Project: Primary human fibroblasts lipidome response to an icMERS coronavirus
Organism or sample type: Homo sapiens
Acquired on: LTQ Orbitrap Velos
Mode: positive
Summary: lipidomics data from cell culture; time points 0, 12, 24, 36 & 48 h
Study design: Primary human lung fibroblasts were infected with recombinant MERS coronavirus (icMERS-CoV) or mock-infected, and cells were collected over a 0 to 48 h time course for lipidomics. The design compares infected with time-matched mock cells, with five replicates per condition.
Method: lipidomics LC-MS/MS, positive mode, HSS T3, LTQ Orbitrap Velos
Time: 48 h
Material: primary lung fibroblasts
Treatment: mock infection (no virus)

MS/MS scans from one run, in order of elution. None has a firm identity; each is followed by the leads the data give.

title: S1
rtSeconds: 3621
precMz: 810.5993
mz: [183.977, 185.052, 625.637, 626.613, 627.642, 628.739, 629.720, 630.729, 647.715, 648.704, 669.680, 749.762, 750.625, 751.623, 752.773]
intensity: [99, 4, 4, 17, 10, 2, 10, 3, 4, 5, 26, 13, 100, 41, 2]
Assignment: Ion formula C46H85NO8P+; adduct and structure open. This scan alone may not settle the call.

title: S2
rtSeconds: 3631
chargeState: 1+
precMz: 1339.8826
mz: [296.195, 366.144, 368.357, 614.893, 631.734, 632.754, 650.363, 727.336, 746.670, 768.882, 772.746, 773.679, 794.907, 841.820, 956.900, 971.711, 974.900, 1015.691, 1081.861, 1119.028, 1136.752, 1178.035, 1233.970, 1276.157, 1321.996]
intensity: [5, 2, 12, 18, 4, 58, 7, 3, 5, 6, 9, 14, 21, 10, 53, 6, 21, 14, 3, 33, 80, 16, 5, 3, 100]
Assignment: Tentative composition C68H127N2O23+. Another ion of the same compound would help confirm this. Some main peaks are unassigned, so the spectrum may be mixed.

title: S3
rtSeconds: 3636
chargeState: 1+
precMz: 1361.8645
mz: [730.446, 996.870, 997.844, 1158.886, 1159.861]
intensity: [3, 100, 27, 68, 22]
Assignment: Tentatively CCCCCCCCCCCCCC=CC(O)C(COC1OC(CO)C(OC2OC(CO)C(OC3OC(CO)C(O)C(O)C3NC(C)=O)C(OC3OC(CO)C(O)C(O)C3O)C2O)C(O)C1O)NC(=O)CCCCCCCCCCCCCCCCCCCCCCC or a related isomer (C68H126N2O23, [M+Na]+). This scan alone may not settle the call. (p = 0.51)

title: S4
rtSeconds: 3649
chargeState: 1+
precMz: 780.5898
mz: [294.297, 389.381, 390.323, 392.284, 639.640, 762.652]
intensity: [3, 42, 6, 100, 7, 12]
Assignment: Ion formula C45H83NO7P+; adduct and structure open. This scan alone may not settle the call. (p = 0.92)

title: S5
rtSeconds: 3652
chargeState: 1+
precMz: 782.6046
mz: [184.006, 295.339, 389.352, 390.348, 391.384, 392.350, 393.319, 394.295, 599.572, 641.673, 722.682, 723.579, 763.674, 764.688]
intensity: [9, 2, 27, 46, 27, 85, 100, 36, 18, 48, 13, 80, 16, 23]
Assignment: Tentative composition C45H85NO7P+.

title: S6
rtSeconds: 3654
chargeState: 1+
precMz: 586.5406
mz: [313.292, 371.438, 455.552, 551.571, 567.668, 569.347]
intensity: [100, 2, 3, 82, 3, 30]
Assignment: Ion formula C35H72NO5+; adduct and structure open. This scan alone may not settle the call. Some main peaks are unassigned, so the spectrum may be mixed.

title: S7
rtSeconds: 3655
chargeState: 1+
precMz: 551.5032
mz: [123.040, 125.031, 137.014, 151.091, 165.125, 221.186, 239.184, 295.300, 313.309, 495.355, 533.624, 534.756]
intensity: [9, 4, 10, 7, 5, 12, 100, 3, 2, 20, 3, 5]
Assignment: Ion formula C35H67O4+; adduct and structure open. This scan alone may not settle the call. Some main peaks are unassigned, so the spectrum may be mixed.

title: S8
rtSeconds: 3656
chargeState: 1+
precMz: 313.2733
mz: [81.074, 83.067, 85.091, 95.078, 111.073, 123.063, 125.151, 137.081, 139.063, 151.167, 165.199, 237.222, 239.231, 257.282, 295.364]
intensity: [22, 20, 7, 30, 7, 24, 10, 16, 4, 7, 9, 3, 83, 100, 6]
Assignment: Ion formula C19H37O3+; adduct and structure open. This scan alone may not settle the call. Some main peaks are unassigned, so the spectrum may be mixed.
